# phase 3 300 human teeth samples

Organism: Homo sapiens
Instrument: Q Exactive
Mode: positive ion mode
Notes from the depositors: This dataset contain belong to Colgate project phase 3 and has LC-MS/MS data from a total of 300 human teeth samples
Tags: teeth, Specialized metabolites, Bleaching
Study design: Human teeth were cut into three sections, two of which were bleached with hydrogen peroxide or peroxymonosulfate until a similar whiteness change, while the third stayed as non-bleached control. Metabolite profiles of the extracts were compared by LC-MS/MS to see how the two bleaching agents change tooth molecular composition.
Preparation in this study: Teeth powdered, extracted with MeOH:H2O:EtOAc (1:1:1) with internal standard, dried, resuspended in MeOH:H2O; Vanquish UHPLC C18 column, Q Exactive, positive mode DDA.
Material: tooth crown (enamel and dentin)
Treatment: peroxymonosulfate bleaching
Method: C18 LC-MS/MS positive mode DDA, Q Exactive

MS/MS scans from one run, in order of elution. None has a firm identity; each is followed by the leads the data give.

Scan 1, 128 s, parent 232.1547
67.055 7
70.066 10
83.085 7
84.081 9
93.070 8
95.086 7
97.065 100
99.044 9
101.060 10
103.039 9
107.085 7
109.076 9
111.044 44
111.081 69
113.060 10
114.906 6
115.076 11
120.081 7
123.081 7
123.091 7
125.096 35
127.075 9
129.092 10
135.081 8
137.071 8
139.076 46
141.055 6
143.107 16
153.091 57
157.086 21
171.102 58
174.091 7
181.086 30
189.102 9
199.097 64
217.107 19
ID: Likely formula C11H18O4 ([M+NH4]+, ion C11H22NO4+).

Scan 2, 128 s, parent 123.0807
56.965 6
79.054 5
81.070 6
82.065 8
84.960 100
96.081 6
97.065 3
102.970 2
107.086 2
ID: Ion formula probably C8H11O+. This scan alone may not settle the call. Much of the strong signal is not assigned to this ion.

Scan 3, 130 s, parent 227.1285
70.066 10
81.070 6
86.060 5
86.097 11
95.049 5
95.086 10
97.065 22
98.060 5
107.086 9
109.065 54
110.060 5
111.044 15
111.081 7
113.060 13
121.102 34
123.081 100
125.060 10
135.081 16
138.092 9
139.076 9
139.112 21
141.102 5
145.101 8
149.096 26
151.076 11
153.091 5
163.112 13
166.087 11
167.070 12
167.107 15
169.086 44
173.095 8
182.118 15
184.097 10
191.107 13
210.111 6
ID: Precursor loses 2 H2O to 191.107, C2H4O2 to 167.107, CH2O2 + H2O to 163.112, C5H8O4 to 95.086. By mass alone: 169.086 C9H13O3+, 149.096 C10H13O+, 121.102 C9H13+, 109.065 C7H9O+, 97.065 C6H9O+. Formula: undetermined. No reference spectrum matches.

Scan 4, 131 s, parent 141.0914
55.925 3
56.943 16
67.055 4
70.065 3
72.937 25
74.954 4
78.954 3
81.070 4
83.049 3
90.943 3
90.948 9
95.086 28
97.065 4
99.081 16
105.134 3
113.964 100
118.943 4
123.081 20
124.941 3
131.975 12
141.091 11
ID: Precursor loses C2H2O to 99.081, CH2O2 to 95.086. Likely formula C8H12O2 ([M+H]+, ion C8H13O2+). Much of the strong signal is not assigned to this ion.

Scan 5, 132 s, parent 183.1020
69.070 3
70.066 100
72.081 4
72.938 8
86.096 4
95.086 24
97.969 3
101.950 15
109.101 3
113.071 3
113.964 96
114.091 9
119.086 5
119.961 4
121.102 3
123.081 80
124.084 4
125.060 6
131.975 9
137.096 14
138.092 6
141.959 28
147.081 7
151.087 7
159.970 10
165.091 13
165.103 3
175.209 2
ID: Precursor loses H2O to 165.091, CH2O2 to 137.096. By mass alone: 151.087 C8H11N2O+, 137.096 C9H13O+, 125.060 C7H9O2+, 114.091 C6H12NO+, 95.086 C7H11+. Formula: undetermined. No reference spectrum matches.

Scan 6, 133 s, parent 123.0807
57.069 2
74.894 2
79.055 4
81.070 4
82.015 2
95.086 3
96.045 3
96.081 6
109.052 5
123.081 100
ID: Precursor loses CO to 95.086, C2H2O to 81.070. Ion formula probably C8H11O+.

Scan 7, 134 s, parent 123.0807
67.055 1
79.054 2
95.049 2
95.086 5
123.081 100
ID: Precursor loses CO to 95.086, C2H4 to 95.049. Likely formula C8H10O ([M+H]+, ion C8H11O+).

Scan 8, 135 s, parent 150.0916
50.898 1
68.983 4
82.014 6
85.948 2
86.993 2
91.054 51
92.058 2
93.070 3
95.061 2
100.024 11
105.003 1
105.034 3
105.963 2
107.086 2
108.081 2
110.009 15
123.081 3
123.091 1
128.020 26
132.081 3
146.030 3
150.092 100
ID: Composition C9H12NO+; not identified further.

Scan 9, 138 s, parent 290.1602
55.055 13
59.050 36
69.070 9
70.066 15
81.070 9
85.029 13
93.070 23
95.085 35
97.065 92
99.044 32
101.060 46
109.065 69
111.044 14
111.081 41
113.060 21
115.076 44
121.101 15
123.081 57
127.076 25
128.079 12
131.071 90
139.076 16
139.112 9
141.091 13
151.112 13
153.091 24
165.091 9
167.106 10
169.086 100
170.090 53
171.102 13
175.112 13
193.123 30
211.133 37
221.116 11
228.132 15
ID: Likely formula C13H20O6 ([M+NH4]+, ion C13H24NO6+).

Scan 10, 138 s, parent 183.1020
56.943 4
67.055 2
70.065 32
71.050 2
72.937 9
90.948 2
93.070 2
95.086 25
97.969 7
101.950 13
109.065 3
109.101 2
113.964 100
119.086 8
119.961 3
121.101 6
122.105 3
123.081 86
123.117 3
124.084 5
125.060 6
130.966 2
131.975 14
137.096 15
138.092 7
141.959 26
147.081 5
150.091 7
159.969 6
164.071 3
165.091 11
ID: Precursor loses H2O to 165.091, CH2O2 to 137.096. By mass alone: 138.092 C8H12NO+, 137.096 C9H13O+, 121.101 C9H13+, 119.086 C9H11+, 95.086 C7H11+. Formula: undetermined. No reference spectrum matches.

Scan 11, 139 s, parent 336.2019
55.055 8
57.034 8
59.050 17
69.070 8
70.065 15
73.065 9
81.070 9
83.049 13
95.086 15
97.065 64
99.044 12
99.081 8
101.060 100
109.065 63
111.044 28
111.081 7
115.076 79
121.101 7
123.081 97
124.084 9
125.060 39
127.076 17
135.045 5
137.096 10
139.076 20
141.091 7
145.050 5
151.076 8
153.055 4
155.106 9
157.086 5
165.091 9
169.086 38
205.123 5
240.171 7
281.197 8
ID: Likely formula C15H26O7 ([M+NH4]+, ion C15H30NO7+).

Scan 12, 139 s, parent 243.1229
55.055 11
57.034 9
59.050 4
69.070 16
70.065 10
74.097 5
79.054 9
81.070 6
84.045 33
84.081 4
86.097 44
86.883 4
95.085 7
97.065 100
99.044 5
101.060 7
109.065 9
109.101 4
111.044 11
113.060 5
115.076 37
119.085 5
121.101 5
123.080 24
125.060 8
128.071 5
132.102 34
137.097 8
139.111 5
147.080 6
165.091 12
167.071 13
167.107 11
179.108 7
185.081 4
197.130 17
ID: Precursor loses C6H10O4 to 97.065. By mass alone: 132.102 C6H14NO2+, 115.076 C6H11O2+, 97.065 C6H9O+, 86.097 C5H12N+, 84.045 C4H6NO+. Possible markers: 86.097 (leucine or isoleucine immonium), 84.045 (glutamate or glutamine fragment). Formula: undetermined. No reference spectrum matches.

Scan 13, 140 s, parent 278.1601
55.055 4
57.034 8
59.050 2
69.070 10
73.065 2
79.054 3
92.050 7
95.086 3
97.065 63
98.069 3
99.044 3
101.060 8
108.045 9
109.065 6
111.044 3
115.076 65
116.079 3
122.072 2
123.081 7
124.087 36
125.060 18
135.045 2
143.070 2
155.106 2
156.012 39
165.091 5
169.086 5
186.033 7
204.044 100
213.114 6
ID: Ion formula probably C12H24NO6+.

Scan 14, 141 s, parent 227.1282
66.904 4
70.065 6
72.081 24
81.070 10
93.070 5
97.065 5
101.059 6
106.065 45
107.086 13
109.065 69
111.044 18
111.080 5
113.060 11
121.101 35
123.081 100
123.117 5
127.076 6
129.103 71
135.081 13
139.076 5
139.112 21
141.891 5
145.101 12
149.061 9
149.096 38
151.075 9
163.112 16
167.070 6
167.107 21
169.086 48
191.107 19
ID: Precursor loses 2 H2O to 191.107, C2H4O2 to 167.107, CH2O2 + H2O to 163.112, C6H10O4 to 81.070. By mass alone: 149.096 C10H13O+, 121.101 C9H13+, 109.065 C7H9O+, 106.065 C7H8N+, 72.081 C4H10N+. Formula: undetermined. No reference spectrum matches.

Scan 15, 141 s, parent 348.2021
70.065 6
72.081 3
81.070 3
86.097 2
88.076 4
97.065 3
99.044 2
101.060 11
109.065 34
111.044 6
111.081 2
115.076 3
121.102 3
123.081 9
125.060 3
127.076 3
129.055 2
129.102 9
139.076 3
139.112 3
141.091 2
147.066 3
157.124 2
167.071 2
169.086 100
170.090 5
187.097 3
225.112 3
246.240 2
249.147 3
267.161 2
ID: Likely formula C16H26O7 ([M+NH4]+, ion C16H30NO7+).

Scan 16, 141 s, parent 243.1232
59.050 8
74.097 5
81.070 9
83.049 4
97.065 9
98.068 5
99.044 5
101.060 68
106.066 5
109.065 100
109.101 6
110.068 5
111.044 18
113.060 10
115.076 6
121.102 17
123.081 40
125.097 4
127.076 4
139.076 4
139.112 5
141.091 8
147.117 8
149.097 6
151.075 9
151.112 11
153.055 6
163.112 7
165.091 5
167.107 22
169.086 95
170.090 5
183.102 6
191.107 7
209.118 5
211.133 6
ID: Likely formula C12H18O5 ([M+H]+, ion C12H19O5+).
